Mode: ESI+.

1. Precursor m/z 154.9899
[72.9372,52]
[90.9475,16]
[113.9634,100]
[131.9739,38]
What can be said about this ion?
Reads as inorganic or metal-containing ion. RT = 15.9 min

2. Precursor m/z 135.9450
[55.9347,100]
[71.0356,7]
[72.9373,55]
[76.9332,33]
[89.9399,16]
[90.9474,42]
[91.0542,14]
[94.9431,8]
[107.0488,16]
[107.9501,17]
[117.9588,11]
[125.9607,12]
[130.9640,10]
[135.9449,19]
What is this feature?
Reads as inorganic or metal-containing ion. RT = 15.9 min

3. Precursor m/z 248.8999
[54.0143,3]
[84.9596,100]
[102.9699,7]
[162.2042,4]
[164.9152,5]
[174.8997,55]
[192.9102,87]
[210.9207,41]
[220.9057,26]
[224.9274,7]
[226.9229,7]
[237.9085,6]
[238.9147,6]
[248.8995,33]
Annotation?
Reads as inorganic or metal-containing ion. RT = 15.8 min

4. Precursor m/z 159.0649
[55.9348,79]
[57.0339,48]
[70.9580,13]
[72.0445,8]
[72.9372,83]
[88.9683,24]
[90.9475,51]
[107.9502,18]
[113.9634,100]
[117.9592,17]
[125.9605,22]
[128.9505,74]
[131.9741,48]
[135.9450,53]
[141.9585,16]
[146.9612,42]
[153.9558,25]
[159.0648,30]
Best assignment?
Tentative composition C7H11O4+. The call may need more than this one scan. Some main peaks are unassigned, so the spectrum may be mixed. RT = 15.8 min

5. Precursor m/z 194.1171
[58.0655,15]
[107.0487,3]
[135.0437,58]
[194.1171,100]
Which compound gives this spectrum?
[M]+ of C11H16NO2; a weak lead is (4-carboxyphenyl)methyl-trimethylazanium, C[N+](C)(C)Cc1ccc(C(=O)O)cc1 or something close to it. RT = 15.8 min.
Structure candidates for C11H16NO2 [M]+, most likely first: (4-carboxyphenyl)methyl-trimethylazanium, C[N+](C)(C)Cc1ccc(C(=O)O)cc1 (35%); (3-carboxyphenyl)methyl-trimethylazanium, C[N+](C)(C)Cc1cccc(C(=O)O)c1 (6%); something else (59%)
Assigned peaks: 194.1171 = C11H16NO2+ precursor; 135.0437 = C8H7O2+ (loss of C3H9N); 107.0487 = C7H7O+ (loss of C4H9NO); 58.0655 = C3H8N+

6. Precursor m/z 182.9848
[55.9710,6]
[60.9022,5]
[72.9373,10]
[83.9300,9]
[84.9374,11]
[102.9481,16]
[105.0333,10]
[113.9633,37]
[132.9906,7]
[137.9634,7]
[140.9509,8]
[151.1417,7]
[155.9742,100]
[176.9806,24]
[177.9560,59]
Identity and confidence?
Reads as inorganic or metal-containing ion. RT = 16.0 min

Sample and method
Acquired on: Q Exactive
Run type: blank
Study: ABX 3D Mouse Plates 22-28
Repository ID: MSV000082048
